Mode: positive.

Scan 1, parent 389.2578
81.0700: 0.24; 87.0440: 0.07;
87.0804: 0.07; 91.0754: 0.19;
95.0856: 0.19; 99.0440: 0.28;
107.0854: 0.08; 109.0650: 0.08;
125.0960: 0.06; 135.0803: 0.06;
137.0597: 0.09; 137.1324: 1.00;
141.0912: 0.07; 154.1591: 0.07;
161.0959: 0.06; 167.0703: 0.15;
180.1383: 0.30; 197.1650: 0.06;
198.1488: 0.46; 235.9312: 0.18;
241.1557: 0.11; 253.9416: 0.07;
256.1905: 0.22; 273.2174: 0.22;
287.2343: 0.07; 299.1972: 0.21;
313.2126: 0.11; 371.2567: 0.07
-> By mass alone: 154.1591 C10H20N+, 141.0912 C8H13O2+, 137.1324 C10H17+, 135.0803 C9H11O+, 125.0960 C8H13O+, 109.0650 C7H9O+, 107.0854 C8H11+, 99.0440 C5H7O2+, 95.0856 C7H11+, 91.0754 C4H11O2+, 87.0804 C5H11O+, 87.0440 C4H7O2+, 81.0700 C6H9+. Eluted at 231 s.

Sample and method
Study organism: Homo sapiens
Mass spectrometer: Q Exactive
Setting: house
Material: surface swab
Extract: ethanol
Project: Homechem LCMS data
Repository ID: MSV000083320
